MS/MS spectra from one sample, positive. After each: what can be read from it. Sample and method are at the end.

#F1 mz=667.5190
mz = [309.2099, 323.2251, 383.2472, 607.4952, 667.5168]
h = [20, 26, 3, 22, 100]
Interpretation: Formula candidates: C38H72N2O5P+, score 0.10; C36H75O8S+, score 0.09. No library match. tR 3.2 min.

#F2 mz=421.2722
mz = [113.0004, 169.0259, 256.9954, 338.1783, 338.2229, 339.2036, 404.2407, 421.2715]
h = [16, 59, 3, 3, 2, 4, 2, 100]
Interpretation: Formula candidates: C21H42O6P+, score 0.13. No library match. tR 3.2 min.

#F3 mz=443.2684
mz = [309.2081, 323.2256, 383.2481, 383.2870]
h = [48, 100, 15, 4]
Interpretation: Precursor loses C2H4O2 to 383.2481. Formula candidates: C21H39N4O4S+, score 0.10. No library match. tR 3.1 min.

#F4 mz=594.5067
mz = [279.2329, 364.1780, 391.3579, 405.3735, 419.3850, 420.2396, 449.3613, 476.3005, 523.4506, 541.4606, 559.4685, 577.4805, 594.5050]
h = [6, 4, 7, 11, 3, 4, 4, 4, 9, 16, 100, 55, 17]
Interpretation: C36H68NO5+; most likely C36H64O5 as [M+NH4]+. No structure assigned. tR 3.2 min.

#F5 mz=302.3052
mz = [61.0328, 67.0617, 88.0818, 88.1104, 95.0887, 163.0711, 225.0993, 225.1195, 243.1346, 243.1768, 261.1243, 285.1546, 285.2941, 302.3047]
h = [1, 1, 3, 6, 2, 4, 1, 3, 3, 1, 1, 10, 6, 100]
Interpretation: Best ion formula, uncertain: C18H40NO2+. tR 3.1 min.

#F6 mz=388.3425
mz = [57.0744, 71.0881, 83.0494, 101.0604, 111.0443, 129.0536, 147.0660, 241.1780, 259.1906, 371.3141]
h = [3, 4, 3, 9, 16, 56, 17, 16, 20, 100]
label = ["", "", "", "C5H9O2+", "C6H7O2+", "", "C6H11O4+", "", "C14H27O4+ (*OC(=O)CCCCC(=O)OCC(CC)CCCC)", "C22H43O4+ (loss of NH3)"]
Interpretation: [M+NH4]+ of C22H42O4, probably Di(2-ethylhexyl) adipate, CCCCC(CC)COC(=O)CCCCC(=O)OCC(CC)CCCC. Class: Fatty Acyls. tR 3.4 min.
Ranked candidates for C22H42O4 [M+NH4]+: Di(2-ethylhexyl) adipate, CCCCC(CC)COC(=O)CCCCC(=O)OCC(CC)CCCC 0.85 | Dioctyl adipate, CCCCCCCCOC(=O)CCCCC(=O)OCCCCCCCC 0.07 | not listed 0.08

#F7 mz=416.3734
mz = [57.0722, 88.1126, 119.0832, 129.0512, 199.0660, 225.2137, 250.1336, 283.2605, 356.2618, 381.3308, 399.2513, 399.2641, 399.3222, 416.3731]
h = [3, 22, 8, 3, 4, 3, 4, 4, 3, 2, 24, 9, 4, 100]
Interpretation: Best ion formula, uncertain: C24H50NO4+. A better scan would help confirm this. tR 3.4 min.

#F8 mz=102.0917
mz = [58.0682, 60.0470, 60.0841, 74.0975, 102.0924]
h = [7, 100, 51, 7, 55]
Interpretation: Best ion formula, uncertain: C5H12NO+. tR 3.1 min.

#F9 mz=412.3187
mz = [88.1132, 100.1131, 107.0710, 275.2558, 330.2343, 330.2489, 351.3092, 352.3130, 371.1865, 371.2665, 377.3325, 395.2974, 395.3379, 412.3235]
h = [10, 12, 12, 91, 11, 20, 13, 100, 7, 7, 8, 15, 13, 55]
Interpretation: By mass alone: 107.0710 C4H11O3+, 100.1131 C6H14N+, 88.1132 C5H14N+. No confident formula. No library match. tR 3.1 min.

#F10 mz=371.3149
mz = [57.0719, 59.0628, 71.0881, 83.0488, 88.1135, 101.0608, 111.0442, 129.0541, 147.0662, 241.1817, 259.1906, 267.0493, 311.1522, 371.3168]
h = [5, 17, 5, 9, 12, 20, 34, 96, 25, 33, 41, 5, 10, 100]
label = ["", "", "", "C5H7O+", "", "C5H9O2+", "C6H7O2+", "C6H9O3+", "C6H11O4+", "", "C14H27O4+ (loss of C8H16)", "", "", "precursor"]
Interpretation: [M+H]+ of C22H42O4; best candidate, uncertain: Di(2-ethylhexyl) adipate, CCCCC(CC)COC(=O)CCCCC(=O)OCC(CC)CCCC. Class: Fatty Acyls. tR 3.3 min.
Ranked candidates for C22H42O4 [M+H]+: Di(2-ethylhexyl) adipate, CCCCC(CC)COC(=O)CCCCC(=O)OCC(CC)CCCC 0.57 | Dioctyl adipate, CCCCCCCCOC(=O)CCCCC(=O)OCCCCCCCC 0.12 | bis(6-methylheptyl) hexanedioate, CC(C)CCCCCOC(=O)CCCCC(=O)OCCCCCC(C)C 0.04 | not listed 0.27

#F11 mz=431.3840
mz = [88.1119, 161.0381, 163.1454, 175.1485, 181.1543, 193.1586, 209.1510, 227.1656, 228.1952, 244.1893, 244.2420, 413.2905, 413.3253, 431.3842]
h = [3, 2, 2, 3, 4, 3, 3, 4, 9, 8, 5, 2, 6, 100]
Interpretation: By mass alone: 88.1119 C5H14N+. No confident formula. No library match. tR 3.3 min.

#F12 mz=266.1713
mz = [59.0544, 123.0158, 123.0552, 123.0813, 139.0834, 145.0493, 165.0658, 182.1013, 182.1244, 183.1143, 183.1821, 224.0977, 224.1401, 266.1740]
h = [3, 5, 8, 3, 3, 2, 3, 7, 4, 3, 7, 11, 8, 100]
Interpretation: Best ion formula, uncertain: C13H25NNaO3+. Another ion of the same compound would help confirm this. tR 3.2 min.

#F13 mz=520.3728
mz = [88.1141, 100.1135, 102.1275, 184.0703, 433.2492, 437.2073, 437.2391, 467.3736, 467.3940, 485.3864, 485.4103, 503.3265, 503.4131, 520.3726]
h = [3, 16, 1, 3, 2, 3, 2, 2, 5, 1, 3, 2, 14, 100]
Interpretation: By mass alone: 102.1275 C6H16N+. No confident formula. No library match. tR 3.2 min.

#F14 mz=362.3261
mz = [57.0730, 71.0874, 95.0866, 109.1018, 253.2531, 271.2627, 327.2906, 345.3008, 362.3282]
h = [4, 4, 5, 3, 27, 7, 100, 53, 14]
label = ["", "", "C7H11+", "", "C17H33O+ (loss of C3H11NO3)", "C17H35O2+ (loss of C3H9NO2)", "C20H39O3+ (loss of H2O + NH3)", "C20H41O4+ (loss of NH3)", "precursor"]
Interpretation: Likely the lipid MG 17:0 (C20H40O4, [M+NH4]+). tR 3.1 min.

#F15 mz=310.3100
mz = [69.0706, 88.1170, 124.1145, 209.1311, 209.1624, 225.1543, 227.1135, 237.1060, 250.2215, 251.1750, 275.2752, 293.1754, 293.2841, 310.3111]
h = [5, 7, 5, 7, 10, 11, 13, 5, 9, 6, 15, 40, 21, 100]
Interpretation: Best ion formula, uncertain: C20H40NO+. tR 3.6 min.

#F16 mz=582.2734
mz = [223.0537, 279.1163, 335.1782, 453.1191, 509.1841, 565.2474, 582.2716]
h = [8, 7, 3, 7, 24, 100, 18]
label = ["", "", "", "", "C25H35O7P2+ (loss of C4H11N)", "C29H43O7P2+ (loss of NH3)", "precursor"]
Interpretation: Best ion formula, uncertain: C29H46NO7P2+. tR 3.4 min.

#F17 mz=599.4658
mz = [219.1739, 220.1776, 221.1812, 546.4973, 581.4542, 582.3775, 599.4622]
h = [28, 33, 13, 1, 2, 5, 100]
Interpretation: Best ion formula, uncertain: C36H64NaO5+. Another ion of the same compound would help confirm this. tR 3.2 min.

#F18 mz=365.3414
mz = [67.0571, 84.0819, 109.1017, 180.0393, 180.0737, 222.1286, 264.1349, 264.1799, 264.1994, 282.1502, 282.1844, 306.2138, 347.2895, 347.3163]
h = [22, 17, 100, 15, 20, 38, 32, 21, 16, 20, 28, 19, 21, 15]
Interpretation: By mass alone: 109.1017 C8H13+. No confident formula. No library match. tR 3.6 min.

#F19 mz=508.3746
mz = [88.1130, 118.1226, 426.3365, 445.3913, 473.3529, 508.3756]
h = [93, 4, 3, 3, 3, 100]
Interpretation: By mass alone: 88.1130 C5H14N+. Formula candidates: C26H55NO6P+, score 0.37. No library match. tR 3.3 min.

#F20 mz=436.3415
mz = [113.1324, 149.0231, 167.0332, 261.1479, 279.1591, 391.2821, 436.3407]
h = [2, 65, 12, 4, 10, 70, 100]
label = ["", "C8H5O3+", "C8H7O4+", "", "C16H23O4+ (loss of C10H23N)", "", "precursor"]
Interpretation: C26H46NO4+; most likely C26H42O4 as [M+NH4]+. No structure assigned. Class: Benzene and substituted derivatives. tR 3.7 min.

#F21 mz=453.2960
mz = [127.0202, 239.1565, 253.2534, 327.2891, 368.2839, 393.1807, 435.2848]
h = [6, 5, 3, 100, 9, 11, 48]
label = ["", "", "", "C20H39O3+ (loss of C2H7O4P)", "", "", "C22H44O6P+ (loss of H2O)"]
Interpretation: C22H46O7P+; most likely C22H45O7P as [M+H]+. No structure assigned. tR 3.2 min.
Ranked candidates for C22H45O7P [M+H]+: CCCCCCCCCCCCCCCCC(=O)OCC(O)COP(=O)(OC)OC (in silico) 0.15 | not listed 0.85

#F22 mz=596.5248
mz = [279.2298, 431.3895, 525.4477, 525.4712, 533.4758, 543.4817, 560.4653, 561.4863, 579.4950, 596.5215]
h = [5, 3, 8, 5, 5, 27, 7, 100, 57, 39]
label = ["", "", "", "", "", "", "", "C36H65O4+ (loss of H2O + NH3)", "", "precursor"]
Interpretation: Best ion formula, uncertain: C36H70NO5+. Another ion of the same compound would help confirm this. tR 3.4 min.

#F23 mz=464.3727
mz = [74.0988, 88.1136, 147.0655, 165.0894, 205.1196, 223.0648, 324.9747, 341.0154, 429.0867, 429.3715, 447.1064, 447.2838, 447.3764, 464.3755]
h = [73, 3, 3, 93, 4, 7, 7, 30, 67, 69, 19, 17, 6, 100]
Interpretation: Best ion formula, uncertain: C28H50NO4+. A better scan would help confirm this. Some main peaks are unassigned, so the spectrum may be mixed. tR 3.5 min.

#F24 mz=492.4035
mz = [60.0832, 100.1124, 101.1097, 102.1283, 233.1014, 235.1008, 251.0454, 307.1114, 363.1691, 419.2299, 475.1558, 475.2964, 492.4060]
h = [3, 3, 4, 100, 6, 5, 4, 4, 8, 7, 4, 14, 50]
label = ["", "", "", "C6H16N+", "", "", "", "", "", "", "", "", "precursor"]
Interpretation: Best ion formula, uncertain: C28H55NNaO4+. Another ion of the same compound would help confirm this. tR 3.4 min.

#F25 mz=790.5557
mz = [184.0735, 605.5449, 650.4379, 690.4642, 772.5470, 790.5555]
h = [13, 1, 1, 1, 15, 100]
label = ["C5H15NO4P+", "", "C33H65NO9P+ (loss of C9H16O)", "", "C42H79NO9P+ (loss of H2O)", "precursor"]
Interpretation: Best ion formula, uncertain: C42H81NO10P+. Class: Glycerophospholipids. tR 3.5 min.

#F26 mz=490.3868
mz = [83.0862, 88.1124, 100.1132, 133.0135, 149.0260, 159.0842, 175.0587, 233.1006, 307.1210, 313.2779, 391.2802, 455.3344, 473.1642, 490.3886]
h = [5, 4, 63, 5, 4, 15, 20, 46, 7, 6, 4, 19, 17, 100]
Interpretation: Best ion formula, uncertain: C30H52NO4+. tR 3.4 min.

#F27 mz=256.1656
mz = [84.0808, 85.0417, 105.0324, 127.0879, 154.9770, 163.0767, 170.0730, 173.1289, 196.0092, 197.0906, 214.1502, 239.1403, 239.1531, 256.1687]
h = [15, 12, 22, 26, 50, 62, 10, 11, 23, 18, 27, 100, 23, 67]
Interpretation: Precursor loses NH3 to 239.1403. By mass alone: 84.0808 C5H10N+. Commonly read as 84.0808 (lysine or pipecolate immonium), though other structures fit. No confident formula. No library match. tR 3.1 min.

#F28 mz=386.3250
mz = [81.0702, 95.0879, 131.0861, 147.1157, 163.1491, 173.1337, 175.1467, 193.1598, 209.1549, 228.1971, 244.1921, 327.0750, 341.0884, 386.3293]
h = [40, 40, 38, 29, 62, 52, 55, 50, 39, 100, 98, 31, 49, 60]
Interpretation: Formula candidates: C22H44NO4+, score 0.64. Under C22H44NO4+: main product ions: 244.1921 C13H26NO3+, 228.1971 C13H26NO2+, 209.1549 C13H21O2+, 193.1598 C13H21O+, 173.1337 C13H17+, 163.1491 C12H19+, 131.0861 C10H11+, 81.0702 C6H9+. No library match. tR 3.3 min.

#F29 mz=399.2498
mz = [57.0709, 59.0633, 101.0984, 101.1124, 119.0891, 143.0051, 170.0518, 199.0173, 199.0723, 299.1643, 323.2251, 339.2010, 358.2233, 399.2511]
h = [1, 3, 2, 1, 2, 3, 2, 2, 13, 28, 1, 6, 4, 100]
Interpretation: Composition C18H40O7P+; not identified further. tR 3.1 min.

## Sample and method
Species: Homo sapiens
Study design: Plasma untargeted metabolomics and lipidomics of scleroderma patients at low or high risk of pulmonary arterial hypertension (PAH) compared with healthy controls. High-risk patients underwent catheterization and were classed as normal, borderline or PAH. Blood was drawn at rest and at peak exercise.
This injection: method: reversed-phase LC-MS, positive mode, QTOF; clinical group: scleroderma, high risk, borderline pulmonary pressures; treatment: peak exercise; material: plasma
Title: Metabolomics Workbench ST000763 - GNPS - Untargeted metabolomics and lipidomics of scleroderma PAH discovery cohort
